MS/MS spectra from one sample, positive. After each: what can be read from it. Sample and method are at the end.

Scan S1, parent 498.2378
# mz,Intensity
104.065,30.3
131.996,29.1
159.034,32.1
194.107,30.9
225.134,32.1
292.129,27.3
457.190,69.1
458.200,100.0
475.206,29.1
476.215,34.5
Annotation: Tentatively Fluspirilen, O=C1NCN(c2ccccc2)C12CCN(CCCC(c1ccc(F)cc1)c1ccc(F)cc1)CC2 (C29H31F2N3O, [M+Na]+). This ion alone may not settle the call. Estimated probability 0.55. RT 4.4 min.

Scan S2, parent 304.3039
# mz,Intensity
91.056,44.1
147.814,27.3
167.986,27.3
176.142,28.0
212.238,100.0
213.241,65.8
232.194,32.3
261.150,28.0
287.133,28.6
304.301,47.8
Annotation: Best ion formula, uncertain: C21H38N+. This scan alone may not settle the call. Some main peaks are unassigned, so the spectrum may be mixed. RT 9.0 min.

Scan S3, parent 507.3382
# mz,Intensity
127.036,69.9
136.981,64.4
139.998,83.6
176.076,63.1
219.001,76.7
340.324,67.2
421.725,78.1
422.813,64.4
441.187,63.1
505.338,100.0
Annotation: Best ion formula, uncertain: C29H47O7+. This scan alone may not settle the call. Some main peaks are unassigned, so the spectrum may be mixed. RT 6.3 min.

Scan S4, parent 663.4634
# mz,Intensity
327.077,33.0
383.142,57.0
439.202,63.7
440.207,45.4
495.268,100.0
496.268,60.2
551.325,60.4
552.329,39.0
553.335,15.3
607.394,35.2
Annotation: Likely Tris(2,4-di-tert-butylphenyl)phosphate, CC(C)(C)c1ccc(OP(=O)(Oc2ccc(C(C)(C)C)cc2C(C)(C)C)Oc2ccc(C(C)(C)C)cc2C(C)(C)C)c(C(C)(C)C)c1 (C42H63O4P, [M+H]+). Estimated probability 0.81. RT 9.0 min.
Chance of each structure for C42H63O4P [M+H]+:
  Tris(2,4-di-tert-butylphenyl)phosphate, CC(C)(C)c1ccc(OP(=O)(Oc2ccc(C(C)(C)C)cc2C(C)(C)C)Oc2ccc(C(C)(C)C)cc2C(C)(C)C)c(C(C)(C)C)c1, p=0.81
  something else, p=0.19
Peak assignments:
  m/z 607.394 C38H56O4P+
  m/z 551.325 C34H48O4P+
  m/z 495.268 C30H40O4P+
  m/z 439.202 C26H32O4P+
  m/z 383.142 C22H24O4P+

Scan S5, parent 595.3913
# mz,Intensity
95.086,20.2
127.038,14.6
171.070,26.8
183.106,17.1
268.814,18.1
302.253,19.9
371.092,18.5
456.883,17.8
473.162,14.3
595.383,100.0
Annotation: Best ion formula, uncertain: C33H55O9+. This scan alone may not settle the call. Some main peaks are unassigned, so the spectrum may be mixed. RT 6.2 min.

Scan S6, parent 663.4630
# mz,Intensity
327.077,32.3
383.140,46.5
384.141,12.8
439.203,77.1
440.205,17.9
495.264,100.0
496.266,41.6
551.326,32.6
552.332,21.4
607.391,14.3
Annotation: Likely Tris(2,4-di-tert-butylphenyl)phosphate, CC(C)(C)c1ccc(OP(=O)(Oc2ccc(C(C)(C)C)cc2C(C)(C)C)Oc2ccc(C(C)(C)C)cc2C(C)(C)C)c(C(C)(C)C)c1 (C42H63O4P, [M+H]+). Class: Organic phosphoric acids and derivatives. Estimated probability 0.81. RT 6.6 min.
Chance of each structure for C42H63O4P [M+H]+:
  Tris(2,4-di-tert-butylphenyl)phosphate, CC(C)(C)c1ccc(OP(=O)(Oc2ccc(C(C)(C)C)cc2C(C)(C)C)Oc2ccc(C(C)(C)C)cc2C(C)(C)C)c(C(C)(C)C)c1, p=0.81
  something else, p=0.19
Peak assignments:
  m/z 607.391 C38H56O4P+
  m/z 551.326 C34H48O4P+
  m/z 495.264 C30H40O4P+
  m/z 439.203 C26H32O4P+
  m/z 383.140 C22H24O4P+

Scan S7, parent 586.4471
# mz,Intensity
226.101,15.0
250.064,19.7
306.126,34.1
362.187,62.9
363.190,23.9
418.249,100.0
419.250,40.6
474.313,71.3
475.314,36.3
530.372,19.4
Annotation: C36H61NO3P+; most likely C36H60NO3P as [M+H]+. No structure assigned. Estimated probability 0.79. RT 8.6 min.
Chance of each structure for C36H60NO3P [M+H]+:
  CCCCN(CCCC)P(=O)(Oc1ccc(C(C)(C)C)cc1C(C)(C)C)Oc1ccc(C(C)(C)C)cc1C(C)(C)C (in silico), p=0.11
  CC(C)(C)c1cc(C(C)(C)C)c(OP(N)(=O)Oc2c(C(C)(C)C)cc(C(C)(C)C)cc2C(C)(C)C)c(C(C)(C)C)c1 (in silico), p=0.03
  something else, p=0.86
Peak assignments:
  m/z 530.372 C32H53NO3P+
  m/z 474.313 C28H45NO3P+
  m/z 418.249 C24H37NO3P+
  m/z 362.187 C20H29NO3P+

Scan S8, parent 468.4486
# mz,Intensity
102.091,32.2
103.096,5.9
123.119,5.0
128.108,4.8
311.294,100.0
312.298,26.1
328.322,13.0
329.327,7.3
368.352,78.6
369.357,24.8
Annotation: [M+H]+ of C29H57NO3; a weak lead is CCCCCCCCCCCCCCCCCC(=O)OCCN1C(C)(C)CC(O)CC1(C)C or something close to it. Estimated probability 0.60. RT 6.4 min.
Chance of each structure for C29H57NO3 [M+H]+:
  CCCCCCCCCCCCCCCCCC(=O)OCCN1C(C)(C)CC(O)CC1(C)C, p=0.60
  something else, p=0.40
Peak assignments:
  m/z 368.352 C23H46NO2+
  m/z 328.322 C20H42NO2+
  m/z 311.294 C20H39O2+
  m/z 128.108 C7H14NO+
  m/z 102.091 C5H12NO+

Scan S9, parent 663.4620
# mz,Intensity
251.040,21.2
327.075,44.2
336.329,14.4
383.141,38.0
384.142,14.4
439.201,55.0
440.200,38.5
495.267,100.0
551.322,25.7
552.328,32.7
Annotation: Tentatively Tris(2,4-di-tert-butylphenyl)phosphate, CC(C)(C)c1ccc(OP(=O)(Oc2ccc(C(C)(C)C)cc2C(C)(C)C)Oc2ccc(C(C)(C)C)cc2C(C)(C)C)c(C(C)(C)C)c1 (C42H63O4P, [M+H]+). This scan alone may not settle the call. Estimated probability 0.70. RT 5.9 min.
Chance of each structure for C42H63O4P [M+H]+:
  Tris(2,4-di-tert-butylphenyl)phosphate, CC(C)(C)c1ccc(OP(=O)(Oc2ccc(C(C)(C)C)cc2C(C)(C)C)Oc2ccc(C(C)(C)C)cc2C(C)(C)C)c(C(C)(C)C)c1, p=0.70
  something else, p=0.30
Peak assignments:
  m/z 551.322 C34H48O4P+
  m/z 495.267 C30H40O4P+
  m/z 439.201 C26H32O4P+
  m/z 383.141 C22H24O4P+
  m/z 327.075 C18H16O4P+

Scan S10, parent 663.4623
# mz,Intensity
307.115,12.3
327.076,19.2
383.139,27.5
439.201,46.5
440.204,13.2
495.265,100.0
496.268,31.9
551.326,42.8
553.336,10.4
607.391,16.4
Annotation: Likely Tris(2,4-di-tert-butylphenyl)phosphate, CC(C)(C)c1ccc(OP(=O)(Oc2ccc(C(C)(C)C)cc2C(C)(C)C)Oc2ccc(C(C)(C)C)cc2C(C)(C)C)c(C(C)(C)C)c1 (C42H63O4P, [M+H]+). Class: Organic phosphoric acids and derivatives. Estimated probability 0.80. RT 6.2 min.
Chance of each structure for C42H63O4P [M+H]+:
  Tris(2,4-di-tert-butylphenyl)phosphate, CC(C)(C)c1ccc(OP(=O)(Oc2ccc(C(C)(C)C)cc2C(C)(C)C)Oc2ccc(C(C)(C)C)cc2C(C)(C)C)c(C(C)(C)C)c1, p=0.80
  something else, p=0.20
Peak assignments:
  m/z 607.391 C38H56O4P+
  m/z 553.336 C34H50O4P+
  m/z 551.326 C34H48O4P+
  m/z 495.265 C30H40O4P+
  m/z 439.201 C26H32O4P+
  m/z 383.139 C22H24O4P+

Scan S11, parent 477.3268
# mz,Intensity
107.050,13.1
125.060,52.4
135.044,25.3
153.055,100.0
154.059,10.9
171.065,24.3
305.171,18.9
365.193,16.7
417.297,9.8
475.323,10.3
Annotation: Best ion formula, uncertain: C26H46NaO6+. Estimated probability 0.66. RT 7.9 min.
Peak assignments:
  m/z 417.297 C24H42NaO4+
  m/z 365.193 C18H30NaO6+
  m/z 305.171 C16H26NaO4+
  m/z 171.065 C8H11O4+
  m/z 153.055 C8H9O3+
  m/z 135.044 C8H7O2+
  m/z 125.060 C7H9O2+
  m/z 107.050 C7H7O+

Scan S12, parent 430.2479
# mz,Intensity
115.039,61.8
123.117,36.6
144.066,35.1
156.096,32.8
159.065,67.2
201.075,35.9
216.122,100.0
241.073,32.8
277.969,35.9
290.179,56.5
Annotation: The ion is C21H36NO8+. This scan alone may not settle the call. RT 3.4 min.

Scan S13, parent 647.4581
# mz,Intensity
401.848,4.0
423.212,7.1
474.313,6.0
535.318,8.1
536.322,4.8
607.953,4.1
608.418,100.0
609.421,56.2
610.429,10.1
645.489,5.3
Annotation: Best ion formula, uncertain: C42H64O3P+. This scan alone may not settle the call. RT 8.6 min.

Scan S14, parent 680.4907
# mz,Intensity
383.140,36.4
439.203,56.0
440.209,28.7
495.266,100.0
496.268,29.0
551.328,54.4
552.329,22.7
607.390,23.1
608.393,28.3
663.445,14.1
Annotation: Tentatively Tris(2,4-di-tert-butylphenyl)phosphate, CC(C)(C)c1ccc(OP(=O)(Oc2ccc(C(C)(C)C)cc2C(C)(C)C)Oc2ccc(C(C)(C)C)cc2C(C)(C)C)c(C(C)(C)C)c1 (C42H63O4P, [M+NH4]+). Estimated probability 0.58. RT 7.2 min.
Chance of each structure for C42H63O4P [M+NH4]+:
  Tris(2,4-di-tert-butylphenyl)phosphate, CC(C)(C)c1ccc(OP(=O)(Oc2ccc(C(C)(C)C)cc2C(C)(C)C)Oc2ccc(C(C)(C)C)cc2C(C)(C)C)c(C(C)(C)C)c1, p=0.58
  something else, p=0.42
Peak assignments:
  m/z 663.445 C42H64O4P+
  m/z 607.390 C38H56O4P+
  m/z 551.328 C34H48O4P+
  m/z 495.266 C30H40O4P+
  m/z 439.203 C26H32O4P+
  m/z 383.140 C22H24O4P+

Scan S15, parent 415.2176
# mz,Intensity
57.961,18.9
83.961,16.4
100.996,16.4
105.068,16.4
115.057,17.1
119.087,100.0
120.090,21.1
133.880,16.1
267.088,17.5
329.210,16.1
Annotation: Best ion formula, uncertain: C24H32ClN2O2+. This scan alone may not settle the call. RT 5.3 min.

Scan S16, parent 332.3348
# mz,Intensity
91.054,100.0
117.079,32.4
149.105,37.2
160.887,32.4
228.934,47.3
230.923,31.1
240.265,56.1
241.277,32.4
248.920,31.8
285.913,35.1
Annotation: Best ion formula, uncertain: C23H42N+. This scan alone may not settle the call. Some main peaks are unassigned, so the spectrum may be mixed. RT 5.9 min.

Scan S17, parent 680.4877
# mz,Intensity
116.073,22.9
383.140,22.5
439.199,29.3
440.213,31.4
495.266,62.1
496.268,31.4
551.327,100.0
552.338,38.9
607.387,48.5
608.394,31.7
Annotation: Best ion formula, uncertain: C42H67NO4P+. This ion alone may not settle the call. Estimated probability 0.64. RT 6.4 min.
Peak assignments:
  m/z 607.387 C38H56O4P+
  m/z 551.327 C34H48O4P+
  m/z 495.266 C30H40O4P+
  m/z 439.199 C26H32O4P+
  m/z 383.140 C22H24O4P+

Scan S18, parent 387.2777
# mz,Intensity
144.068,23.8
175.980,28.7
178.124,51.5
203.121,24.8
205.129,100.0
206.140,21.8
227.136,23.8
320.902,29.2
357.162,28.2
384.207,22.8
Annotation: The ion is C20H36N4NaO2+. This scan alone may not settle the call. Some main peaks are unassigned, so the spectrum may be mixed. RT 3.7 min.

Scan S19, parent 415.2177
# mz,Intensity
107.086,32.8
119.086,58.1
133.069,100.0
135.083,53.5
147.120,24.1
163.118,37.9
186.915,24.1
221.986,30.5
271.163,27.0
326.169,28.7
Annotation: Best ion formula, uncertain: C24H32ClN2O2+. This scan alone may not settle the call. Some main peaks are unassigned, so the spectrum may be mixed. RT 5.4 min.

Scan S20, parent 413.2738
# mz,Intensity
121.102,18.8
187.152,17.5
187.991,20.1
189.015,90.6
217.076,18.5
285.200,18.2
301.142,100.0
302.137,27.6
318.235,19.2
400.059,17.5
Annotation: Best ion formula, uncertain: C26H37O4+. Possibly formed in the source. Some main peaks are unassigned, so the spectrum may be mixed. RT 8.0 min.

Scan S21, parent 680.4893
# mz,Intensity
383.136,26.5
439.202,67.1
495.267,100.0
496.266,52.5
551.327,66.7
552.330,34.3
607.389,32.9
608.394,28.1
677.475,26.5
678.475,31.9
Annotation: Likely Tris(2,4-di-tert-butylphenyl)phosphate, CC(C)(C)c1ccc(OP(=O)(Oc2ccc(C(C)(C)C)cc2C(C)(C)C)Oc2ccc(C(C)(C)C)cc2C(C)(C)C)c(C(C)(C)C)c1 (C42H63O4P, [M+NH4]+). Estimated probability 0.75. RT 6.8 min.
Chance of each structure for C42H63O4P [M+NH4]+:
  Tris(2,4-di-tert-butylphenyl)phosphate, CC(C)(C)c1ccc(OP(=O)(Oc2ccc(C(C)(C)C)cc2C(C)(C)C)Oc2ccc(C(C)(C)C)cc2C(C)(C)C)c(C(C)(C)C)c1, p=0.75
  something else, p=0.25
Peak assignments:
  m/z 607.389 C38H56O4P+
  m/z 551.327 C34H48O4P+
  m/z 495.267 C30H40O4P+
  m/z 439.202 C26H32O4P+
  m/z 383.136 C22H24O4P+

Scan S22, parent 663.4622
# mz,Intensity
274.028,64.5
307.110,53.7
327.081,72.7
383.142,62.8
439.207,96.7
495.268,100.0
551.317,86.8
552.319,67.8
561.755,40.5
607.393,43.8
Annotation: Best ion formula, uncertain: C42H64O4P+. This scan alone may not settle the call. Some main peaks are unassigned, so the spectrum may be mixed. RT 5.6 min.

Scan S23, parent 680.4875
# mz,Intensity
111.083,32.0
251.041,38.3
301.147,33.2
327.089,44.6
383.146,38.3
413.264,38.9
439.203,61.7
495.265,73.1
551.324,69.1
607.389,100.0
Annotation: Best ion formula, uncertain: C42H67NO4P+. This ion alone may not settle the call. Estimated probability 0.74. RT 6.3 min.
Peak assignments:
  m/z 607.389 C38H56O4P+
  m/z 551.324 C34H48O4P+
  m/z 495.265 C30H40O4P+
  m/z 439.203 C26H32O4P+

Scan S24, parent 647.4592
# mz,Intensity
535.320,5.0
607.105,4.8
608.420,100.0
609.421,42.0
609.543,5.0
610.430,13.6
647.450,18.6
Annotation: Best ion formula, uncertain: C42H64O3P+. This scan alone may not settle the call. Some main peaks are unassigned, so the spectrum may be mixed. RT 8.6 min.

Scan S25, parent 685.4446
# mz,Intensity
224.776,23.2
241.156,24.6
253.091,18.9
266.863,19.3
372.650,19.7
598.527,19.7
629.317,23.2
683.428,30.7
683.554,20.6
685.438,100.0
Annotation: Best ion formula, uncertain: C42H63NaO4P+. This ion alone may not settle the call. RT 8.8 min.

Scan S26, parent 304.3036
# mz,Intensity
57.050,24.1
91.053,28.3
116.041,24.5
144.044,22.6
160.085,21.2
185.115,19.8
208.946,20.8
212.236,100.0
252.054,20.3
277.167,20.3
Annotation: Best ion formula, uncertain: C21H38N+. This scan alone may not settle the call. Some main peaks are unassigned, so the spectrum may be mixed. RT 9.0 min.

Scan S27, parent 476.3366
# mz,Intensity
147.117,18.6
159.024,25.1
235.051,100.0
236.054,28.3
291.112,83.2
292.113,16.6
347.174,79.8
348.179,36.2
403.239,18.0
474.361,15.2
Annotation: C28H47NO3P+; most likely C28H43O3P as [M+NH4]+. No structure assigned. Estimated probability 0.81. RT 8.1 min.
Chance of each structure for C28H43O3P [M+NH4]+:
  bis(2,4-ditert-butylphenyl) hydrogen phosphite, CC(C)(C)c1ccc(OP(O)Oc2ccc(C(C)(C)C)cc2C(C)(C)C)c(C(C)(C)C)c1, p=0.41
  something else, p=0.59
Peak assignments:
  m/z 403.239 C24H36O3P+
  m/z 347.174 C20H28O3P+
  m/z 291.112 C16H20O3P+
  m/z 147.117 C11H15+

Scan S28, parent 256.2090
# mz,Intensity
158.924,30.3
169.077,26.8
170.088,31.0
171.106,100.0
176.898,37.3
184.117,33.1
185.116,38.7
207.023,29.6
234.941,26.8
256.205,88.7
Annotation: Best ion formula, uncertain: C18H26N+. This scan alone may not settle the call. Some main peaks are unassigned, so the spectrum may be mixed. RT 5.6 min.

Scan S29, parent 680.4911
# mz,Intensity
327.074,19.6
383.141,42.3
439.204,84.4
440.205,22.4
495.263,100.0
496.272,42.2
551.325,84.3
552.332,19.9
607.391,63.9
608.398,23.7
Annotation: Tentatively Tris(2,4-di-tert-butylphenyl)phosphate, CC(C)(C)c1ccc(OP(=O)(Oc2ccc(C(C)(C)C)cc2C(C)(C)C)Oc2ccc(C(C)(C)C)cc2C(C)(C)C)c(C(C)(C)C)c1 (C42H63O4P, [M+NH4]+). Estimated probability 0.59. RT 7.2 min.
Chance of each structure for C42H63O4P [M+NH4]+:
  Tris(2,4-di-tert-butylphenyl)phosphate, CC(C)(C)c1ccc(OP(=O)(Oc2ccc(C(C)(C)C)cc2C(C)(C)C)Oc2ccc(C(C)(C)C)cc2C(C)(C)C)c(C(C)(C)C)c1, p=0.59
  something else, p=0.41
Peak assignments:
  m/z 607.391 C38H56O4P+
  m/z 551.325 C34H48O4P+
  m/z 495.263 C30H40O4P+
  m/z 439.204 C26H32O4P+
  m/z 383.141 C22H24O4P+
  m/z 327.074 C18H16O4P+

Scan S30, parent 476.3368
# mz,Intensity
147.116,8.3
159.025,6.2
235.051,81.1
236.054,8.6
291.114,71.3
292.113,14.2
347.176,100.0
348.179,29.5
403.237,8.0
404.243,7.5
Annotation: C28H47NO3P+; most likely C28H43O3P as [M+NH4]+. No structure assigned. Estimated probability 0.86. RT 8.1 min.
Chance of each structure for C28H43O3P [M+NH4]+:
  bis(2,4-ditert-butylphenyl) hydrogen phosphite, CC(C)(C)c1ccc(OP(O)Oc2ccc(C(C)(C)C)cc2C(C)(C)C)c(C(C)(C)C)c1, p=0.41
  something else, p=0.59
Peak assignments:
  m/z 403.237 C24H36O3P+
  m/z 347.176 C20H28O3P+
  m/z 291.114 C16H20O3P+
  m/z 147.116 C11H15+

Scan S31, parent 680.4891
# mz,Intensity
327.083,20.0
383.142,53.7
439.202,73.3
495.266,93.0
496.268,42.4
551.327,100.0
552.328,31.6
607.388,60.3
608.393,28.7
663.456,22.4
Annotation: Likely Tris(2,4-di-tert-butylphenyl)phosphate, CC(C)(C)c1ccc(OP(=O)(Oc2ccc(C(C)(C)C)cc2C(C)(C)C)Oc2ccc(C(C)(C)C)cc2C(C)(C)C)c(C(C)(C)C)c1 (C42H63O4P, [M+NH4]+). Estimated probability 0.82. RT 7.2 min.
Chance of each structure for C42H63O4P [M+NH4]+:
  Tris(2,4-di-tert-butylphenyl)phosphate, CC(C)(C)c1ccc(OP(=O)(Oc2ccc(C(C)(C)C)cc2C(C)(C)C)Oc2ccc(C(C)(C)C)cc2C(C)(C)C)c(C(C)(C)C)c1, p=0.82
  something else, p=0.18
Peak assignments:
  m/z 663.456 C42H64O4P+
  m/z 607.388 C38H56O4P+
  m/z 551.327 C34H48O4P+
  m/z 495.266 C30H40O4P+
  m/z 439.202 C26H32O4P+
  m/z 383.142 C22H24O4P+

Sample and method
Mass spectrometer: maXis
This injection: dose: 10 µM; run type: standard; extract: methanol
Project: NIH Pharmacologically Active Library
Accession: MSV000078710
